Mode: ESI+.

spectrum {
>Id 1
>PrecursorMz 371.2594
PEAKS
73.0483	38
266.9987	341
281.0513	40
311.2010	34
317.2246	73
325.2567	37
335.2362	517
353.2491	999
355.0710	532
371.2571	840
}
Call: Likely 7-Ketodeoxycholic acid, CC(CCC(=O)O)C1CCC2C3C(=O)CC4CC(O)CCC4(C)C3CC(O)C12C or a close isomer (C24H38O5, [M+H-2H2O]+). Likely class: Steroids and steroid derivatives. It comes off at 1024 s.
Structure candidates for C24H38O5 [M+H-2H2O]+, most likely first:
  0.30 7-Ketodeoxycholic acid, CC(CCC(=O)O)C1CCC2C3C(=O)CC4CC(O)CCC4(C)C3CC(O)C12C
  0.70 other
Peak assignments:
  371.2571: precursor
  353.2491: C24H33O2+ (loss of H2O)
  335.2362: C24H31O+ (loss of 2 H2O)

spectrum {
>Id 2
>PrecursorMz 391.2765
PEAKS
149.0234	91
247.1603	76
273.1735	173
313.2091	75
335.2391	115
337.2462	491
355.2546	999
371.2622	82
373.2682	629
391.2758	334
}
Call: Best ion formula, uncertain: C24H37O4+. The selected precursor is its M+2 isotope peak. It comes off at 1024 s.

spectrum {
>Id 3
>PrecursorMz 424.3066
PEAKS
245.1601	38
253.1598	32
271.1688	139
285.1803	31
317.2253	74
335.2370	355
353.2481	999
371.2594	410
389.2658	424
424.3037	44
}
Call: Tentatively 3-alpha-7-beta-12-keto, CC(CCC(=O)O)C1CCC2C3C(O)CC4CC(O)CCC4(C)C3CC(=O)C12C or a related isomer (C24H38O5, [M+NH4]+). Another ion of the same compound would help confirm this. It comes off at 1024 s.
Peak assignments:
  424.3037: precursor
  371.2594: C24H35O3+ (loss of 2 H2O + NH3)
  353.2481: C24H33O2+ (loss of H9NO3)
  335.2370: C24H31O+ (loss of H11NO4)

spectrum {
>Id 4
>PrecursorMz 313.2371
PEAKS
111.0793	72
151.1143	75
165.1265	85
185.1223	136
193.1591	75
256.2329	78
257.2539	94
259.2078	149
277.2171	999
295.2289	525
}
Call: Ion C18H33O4+, likely [M+H]+ of C18H32O4; structure open. A better scan would help confirm this. It comes off at 1025 s.
Peak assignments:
  295.2289: C18H31O3+ (loss of H2O)
  277.2171: C18H29O2+ (loss of 2 H2O)
  259.2078: C18H27O+ (loss of 3 H2O)
  193.1591: C13H21O+ (loss of C5H12O3)

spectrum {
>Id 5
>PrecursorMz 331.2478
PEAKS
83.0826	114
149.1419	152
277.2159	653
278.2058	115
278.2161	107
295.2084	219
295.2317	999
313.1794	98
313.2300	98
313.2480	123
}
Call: Best ion formula, uncertain: C18H35O5+. It comes off at 1025 s.

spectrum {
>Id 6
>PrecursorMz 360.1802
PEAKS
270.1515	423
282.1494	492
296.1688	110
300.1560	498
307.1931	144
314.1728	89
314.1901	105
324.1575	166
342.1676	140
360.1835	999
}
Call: Best ion formula, uncertain: C20H26NO5+. It comes off at 1026 s.

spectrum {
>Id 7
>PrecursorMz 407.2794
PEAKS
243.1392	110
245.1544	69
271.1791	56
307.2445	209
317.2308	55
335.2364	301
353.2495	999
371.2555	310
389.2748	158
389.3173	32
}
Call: [M+H]+ of C24H38O5; best candidate, uncertain: 3-alpha-7-beta-12-keto, CC(CCC(=O)O)C1CCC2C3C(O)CC4CC(O)CCC4(C)C3CC(=O)C12C. Likely class: Steroids and steroid derivatives. A better scan would help confirm this. It comes off at 1026 s.
Structure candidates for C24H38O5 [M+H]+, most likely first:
  0.59 3-alpha-7-beta-12-keto, CC(CCC(=O)O)C1CCC2C3C(O)CC4CC(O)CCC4(C)C3CC(=O)C12C
  0.04 3alpha,12beta-Dihydroxy-11-oxo-5beta-cholan-24-oic Acid, CC(CCC(=O)O)C1CCC2C3CCC4CC(O)CCC4(C)C3C(=O)C(O)C12C
  0.03 3alpha,9alpha-Dihydroxy-11-oxo-5beta-cholan-24-oic Acid, CC(CCC(=O)O)C1CCC2C3CCC4CC(O)CCC4(C)C3(O)C(=O)CC12C
  0.03 CC(CCC(=O)O)C1CCC2C3C(O)C(=O)C4CC(O)CCC4(C)C3CCC12C
  0.31 other
Peak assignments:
  353.2495: C24H33O2+ (loss of 3 H2O)
  335.2364: C24H31O+ (loss of H8O4)
  317.2308: C17H33O5+ (loss of C7H6)
  307.2445: C23H31+ (loss of CH8O5)
  245.1544: C16H21O2+ (loss of C8H18O3)

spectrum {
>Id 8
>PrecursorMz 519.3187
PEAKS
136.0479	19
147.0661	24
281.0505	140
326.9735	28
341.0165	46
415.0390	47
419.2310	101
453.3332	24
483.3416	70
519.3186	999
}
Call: Likely siloxane background ion. A better scan would help confirm this. It comes off at 1026 s.

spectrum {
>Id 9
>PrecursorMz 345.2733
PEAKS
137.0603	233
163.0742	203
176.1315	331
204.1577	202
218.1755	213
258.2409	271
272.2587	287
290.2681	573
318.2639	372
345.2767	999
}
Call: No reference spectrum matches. Formula: undetermined. Precursor loses HCN to 318.2639. It comes off at 1029 s.

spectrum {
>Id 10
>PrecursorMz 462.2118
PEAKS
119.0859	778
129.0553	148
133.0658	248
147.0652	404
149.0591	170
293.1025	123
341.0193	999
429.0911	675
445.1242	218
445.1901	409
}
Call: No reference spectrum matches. Formula: undetermined. Fragments with one fitting formula: 119.0859 C9H11+. It comes off at 1033 s.

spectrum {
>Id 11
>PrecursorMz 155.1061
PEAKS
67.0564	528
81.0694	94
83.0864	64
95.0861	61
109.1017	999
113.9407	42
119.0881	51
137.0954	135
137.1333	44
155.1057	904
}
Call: Ion C9H15O2+, likely [M+H]+ of C9H14O2; structure open. A better scan would help confirm this. It comes off at 1033 s.
Peak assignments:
  155.1057: precursor
  137.0954: C9H13O+ (loss of H2O)
  109.1017: C8H13+ (loss of CH2O2)
  95.0861: C7H11+ (loss of C2H4O2)
  83.0864: C6H11+ (loss of C3H4O2)
  81.0694: C6H9+ (loss of C3H6O2)

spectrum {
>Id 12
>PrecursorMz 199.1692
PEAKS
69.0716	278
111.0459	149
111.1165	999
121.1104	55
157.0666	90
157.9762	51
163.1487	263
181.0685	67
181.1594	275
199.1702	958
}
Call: Ion C12H23O2+, likely [M+H]+ of C12H22O2; structure open. It comes off at 1039 s.
Peak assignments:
  199.1702: precursor
  181.1594: C12H21O+ (loss of H2O)
  163.1487: C12H19+ (loss of 2 H2O)
  111.1165: C8H15+ (loss of C4H8O2)

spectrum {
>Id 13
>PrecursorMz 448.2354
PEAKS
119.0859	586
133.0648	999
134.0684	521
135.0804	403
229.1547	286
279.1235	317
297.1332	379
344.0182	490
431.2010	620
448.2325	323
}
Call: Best ion formula, uncertain: C24H34NO7+. A better scan would help confirm this. It comes off at 1040 s.
Peak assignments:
  448.2325: precursor
  297.1332: C15H21O6+ (loss of C9H13NO)
  279.1235: C15H19O5+ (loss of C9H15NO2)
  135.0804: C9H11O+
  133.0648: C9H9O+
  119.0859: C9H11+

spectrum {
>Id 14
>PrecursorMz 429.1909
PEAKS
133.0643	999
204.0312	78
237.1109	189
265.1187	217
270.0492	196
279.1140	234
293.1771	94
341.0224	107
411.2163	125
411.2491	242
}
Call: Best ion formula, uncertain: C24H29O7+. A better scan would help confirm this. It comes off at 1041 s.

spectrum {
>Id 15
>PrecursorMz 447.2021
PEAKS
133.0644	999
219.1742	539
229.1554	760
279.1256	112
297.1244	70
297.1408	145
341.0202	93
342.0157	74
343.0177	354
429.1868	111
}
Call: Best ion formula, uncertain: C24H31O8+. It comes off at 1041 s.
Peak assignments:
  219.1742: C15H23O+
  133.0644: C9H9O+

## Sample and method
Organism or sample type: Aspergillus sydowii
Instrument: TripleTOF 5600
Time: 4 days
Method: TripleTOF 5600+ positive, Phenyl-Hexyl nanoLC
Strain: EXF-12860
Treatment: 5.13 M NaCl
Material: culture supernatant
Project: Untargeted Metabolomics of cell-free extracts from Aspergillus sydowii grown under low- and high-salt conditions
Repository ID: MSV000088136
